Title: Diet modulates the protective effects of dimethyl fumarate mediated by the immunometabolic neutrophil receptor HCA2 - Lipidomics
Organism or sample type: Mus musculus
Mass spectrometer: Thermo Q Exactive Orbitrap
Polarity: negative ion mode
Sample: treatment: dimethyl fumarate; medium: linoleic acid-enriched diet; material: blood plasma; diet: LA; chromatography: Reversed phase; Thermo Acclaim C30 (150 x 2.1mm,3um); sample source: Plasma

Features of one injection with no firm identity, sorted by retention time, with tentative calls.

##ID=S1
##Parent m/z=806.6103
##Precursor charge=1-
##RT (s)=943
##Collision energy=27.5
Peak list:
91.9738,0.410
103.8909,0.113
182.8375,0.118
285.2584,0.284 "C21H33-"
329.2488,1.000 "C22H33O2-"
494.3606,0.260 "C25H53NO6P-"
748.6186,0.123
769.3971,0.121
Interpretation: Tentatively the lipid PE O-42:5 (C47H86NO7P, [M-H]-). This scan alone may not settle the call.

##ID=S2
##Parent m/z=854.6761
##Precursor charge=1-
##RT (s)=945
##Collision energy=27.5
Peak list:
71.0140,0.566 "C3H3O2-"
89.0251,0.850 "C3H5O3-"
91.9724,0.357
91.9782,0.391
101.0255,0.665 "C4H5O3-"
113.0257,0.365 "C5H5O3-"
113.0408,0.164 "C9H5-"
119.0363,0.678 "C4H7O4-"
129.8434,0.164
143.0362,0.212 "C6H7O4-"
197.8522,0.165
301.7790,0.195
303.2326,0.332 "C20H31O2-"
392.3896,0.263 "C26H50NO-"
399.8092,0.183
646.6169,1.000 "C42H80NO3-"
Interpretation: Best ion formula, uncertain: C49H92NO10-. This scan alone may not settle the call.

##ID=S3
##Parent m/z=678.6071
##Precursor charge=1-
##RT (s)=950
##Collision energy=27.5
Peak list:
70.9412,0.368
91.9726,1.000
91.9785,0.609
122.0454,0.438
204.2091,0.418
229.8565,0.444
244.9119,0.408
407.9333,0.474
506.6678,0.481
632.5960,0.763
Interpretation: Reads as inorganic or metal-containing ion.

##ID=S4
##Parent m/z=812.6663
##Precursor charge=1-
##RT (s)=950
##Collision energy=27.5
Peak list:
59.0137,0.647 "C2H3O2-"
71.0141,0.457 "C3H3O2-"
89.0252,1.000 "C3H5O3-"
91.9763,0.741
101.0255,0.636 "C4H5O3-"
119.0362,0.433 "C4H7O4-"
168.0440,0.264
295.7805,0.210
324.2440,0.220
332.1352,0.227 "C14H22NO8-"
373.3963,0.229
427.4342,0.220 "C31H55-"
510.2307,0.231
632.5969,0.476 "C41H78NO3-"
812.6652,0.444 "C47H90NO9- (precursor)"
Interpretation: Likely the lipid HexCer 41:1;O3 (C47H91NO9, [M-H]-). This scan alone may not settle the call.

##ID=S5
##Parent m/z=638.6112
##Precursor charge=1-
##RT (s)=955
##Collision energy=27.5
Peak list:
91.9734,0.049
225.2230,0.042 "C15H29O-"
253.2175,0.033
255.2333,0.167 "C16H31O2-"
267.2331,0.768 "C17H31O2-"
280.2643,0.034
284.2592,0.037
316.2855,0.031
321.3149,0.045 "C22H41O-"
338.3433,0.293 "C22H44NO-"
339.3271,0.490 "C22H43O2-"
364.3586,0.133 "C24H46NO-"
380.3532,0.233 "C24H46NO2-"
382.3694,1.000 "C24H48NO2-"
382.4193,0.039
394.3692,0.869 "C25H48NO2-"
602.5891,0.211 "C40H76NO2- (2 H2O lost)"
606.5825,0.038
620.6038,0.048 "C40H78NO3- (H2O lost)"
638.6097,0.473 "C40H80NO4- (precursor)"
Interpretation: Best ion formula, uncertain: C40H80NO4-. Another ion of the same compound would help confirm this.

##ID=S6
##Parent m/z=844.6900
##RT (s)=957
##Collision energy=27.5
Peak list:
59.0137,0.594 "C2H3O2-"
71.0140,0.419 "C3H3O2-"
87.0095,0.036
89.0251,0.801 "C3H5O3-"
91.9729,0.115
91.9791,0.071
101.0256,0.454 "C4H5O3-"
113.0258,0.260 "C5H5O3-"
119.0363,0.459 "C4H7O4-"
131.0365,0.044 "C5H7O4-"
143.0355,0.051 "C6H7O4-"
149.0476,0.056
179.0568,0.095 "C6H11O6-"
313.1082,0.030
337.3484,0.114 "C23H45O-"
383.3538,0.096 "C24H47O3-"
408.3858,0.070 "C26H50NO2-"
418.9653,0.031
438.3957,1.000 "C27H52NO3-"
527.4766,0.033
682.6334,0.136 "C42H84NO5-"
844.6913,0.047 "C48H94NO10- (precursor)"
Interpretation: Ion C48H94NO10-, likely [M-H]- of C48H95NO10; structure open.

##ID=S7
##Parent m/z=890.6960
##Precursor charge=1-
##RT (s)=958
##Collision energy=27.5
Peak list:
71.0141,0.546 "C3H3O2-"
89.0253,1.000 "C3H5O3-"
91.9732,0.945
101.0255,0.611 "C4H5O3-"
113.0258,0.355 "C5H5O3-"
119.0360,0.414 "C4H7O4-"
164.8772,0.284
185.0548,0.217
423.6567,0.262
438.3965,0.978 "C27H52NO3-"
520.3774,0.233
Interpretation: Best ion formula, uncertain: C49H96NO12-.

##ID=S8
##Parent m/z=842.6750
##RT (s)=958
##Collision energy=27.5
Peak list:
59.0137,0.567 "C2H3O2-"
71.0139,0.689 "C3H3O2-"
89.0252,0.722 "C3H5O3-"
91.9714,0.421
91.9776,1.000
101.0256,0.549 "C4H5O3-"
113.0257,0.369 "C5H5O3-"
119.0363,0.344 "C4H7O4-"
424.9057,0.216
620.3889,0.235
634.6163,0.922 "C41H80NO3-"
724.6687,0.228
Interpretation: Best ion formula, uncertain: C48H92NO10-.

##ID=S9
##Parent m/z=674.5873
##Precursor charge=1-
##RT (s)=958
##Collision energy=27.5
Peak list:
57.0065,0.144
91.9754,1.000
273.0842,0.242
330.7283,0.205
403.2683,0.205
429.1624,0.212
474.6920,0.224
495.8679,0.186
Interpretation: Candidate ion formulas, none certain: C39H80NO7- (score 0.08, explains 36%). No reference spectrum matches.

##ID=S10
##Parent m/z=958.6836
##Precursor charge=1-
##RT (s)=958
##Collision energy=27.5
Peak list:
78.8795,0.145
89.0255,0.210 "C3H5O3-"
91.9747,0.722
112.9871,1.000
152.8453,0.146
198.8784,0.148
352.7906,0.148
406.2502,0.167
438.3983,0.206
598.7104,0.161
Interpretation: Best ion formula, uncertain: C50H97NNaO14-. Another ion of the same compound would help confirm this.

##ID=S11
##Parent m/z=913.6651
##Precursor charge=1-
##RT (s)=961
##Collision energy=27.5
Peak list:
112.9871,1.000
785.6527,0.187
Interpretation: Best ion formula, uncertain: C48H95N2NaO10P-. Another ion of the same compound would help confirm this.

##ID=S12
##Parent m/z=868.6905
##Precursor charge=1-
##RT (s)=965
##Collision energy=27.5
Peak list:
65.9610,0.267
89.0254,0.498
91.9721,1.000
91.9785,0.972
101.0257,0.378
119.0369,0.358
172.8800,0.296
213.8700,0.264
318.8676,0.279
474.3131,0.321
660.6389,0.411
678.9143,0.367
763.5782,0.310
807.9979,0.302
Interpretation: Best ion formula, uncertain: C50H94NO10-. Much of the strong signal is not assigned to this ion.

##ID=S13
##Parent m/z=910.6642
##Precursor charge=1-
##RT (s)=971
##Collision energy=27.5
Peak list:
68.9959,0.080 "CH2NaO2-"
86.9464,0.077
91.9727,0.191
91.9788,0.124
112.9872,1.000
179.7819,0.068
209.7825,0.072
275.0706,0.061
312.9779,0.068
359.6904,0.068
367.8948,0.072
398.4561,0.062
485.6835,0.076
542.0181,0.068
650.7053,0.072
Interpretation: Best ion formula, uncertain: C49H93NNaO12-. Another ion of the same compound would help confirm this.

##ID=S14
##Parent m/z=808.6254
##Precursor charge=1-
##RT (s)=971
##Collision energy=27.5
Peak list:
91.9751,0.292
146.8208,0.066
182.1668,0.076
278.2220,0.065
305.2502,0.132 "C20H33O2-"
331.2639,1.000 "C22H35O2-"
335.7602,0.061
359.2954,0.131 "C24H39O2-"
494.3607,0.074 "C25H53NO6P-"
583.6213,0.069 "C42H79-"
638.7856,0.073
Interpretation: Tentatively the lipid PE O-42:4 (C47H88NO7P, [M-H]-).

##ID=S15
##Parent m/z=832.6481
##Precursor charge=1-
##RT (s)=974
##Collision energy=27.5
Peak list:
91.9726,0.427
91.9784,0.319
243.7675,0.160
281.2489,1.000 "C18H33O2-"
283.2654,0.479 "C18H35O2-"
302.1754,0.214 "C18H24NO3-"
303.2321,0.858 "C20H31O2-"
634.6188,0.206 "C41H80NO3-"
Interpretation: Likely the lipid HexCer 41:1;O2 (C47H91NO8, [M+Cl]-). Another ion of the same compound would help confirm this.

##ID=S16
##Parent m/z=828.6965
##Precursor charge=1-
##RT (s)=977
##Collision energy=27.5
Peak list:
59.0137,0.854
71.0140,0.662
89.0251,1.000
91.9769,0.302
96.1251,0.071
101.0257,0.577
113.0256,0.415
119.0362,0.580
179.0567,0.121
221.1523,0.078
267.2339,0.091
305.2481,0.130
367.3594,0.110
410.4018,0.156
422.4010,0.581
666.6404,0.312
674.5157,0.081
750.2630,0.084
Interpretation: Fragments with one fitting formula: 113.0256 C5H5O3-, 89.0251 C3H5O3-, 71.0140 C3H3O2-, 59.0137 C2H3O2-. Possible markers: 113.0256 (hexuronic acid or hexose fragment), 89.0251 (lactate). No confident formula. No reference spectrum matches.

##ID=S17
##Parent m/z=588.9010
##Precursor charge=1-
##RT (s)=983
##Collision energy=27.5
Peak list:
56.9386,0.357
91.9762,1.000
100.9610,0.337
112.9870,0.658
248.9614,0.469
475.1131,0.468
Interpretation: Reads as inorganic or metal-containing ion. This scan alone may not settle the call.

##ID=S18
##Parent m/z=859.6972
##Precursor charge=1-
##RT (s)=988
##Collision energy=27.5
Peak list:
78.9592,0.115 "O3P-"
91.9723,0.032
168.0441,0.374 "C4H11NO4P-"
799.6704,1.000 "C46H92N2O6P- (C2H4O2 lost)"
Interpretation: Ion C48H96N2O8P-, likely [M+HCOO]- of C47H95N2O6P; structure open.

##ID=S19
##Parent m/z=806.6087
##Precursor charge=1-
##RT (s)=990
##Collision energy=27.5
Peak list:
78.9586,0.108 "O3P-"
91.9762,0.658
303.2326,1.000 "C20H31O2-"
395.9441,0.156
520.5147,0.148 "C34H66NO2-"
692.9511,0.158
740.4833,0.153
Interpretation: Ion C47H85NO7P-, likely [M-H]- of C47H86NO7P; structure open. Likely class: Glycerophospholipids. This scan alone may not settle the call.
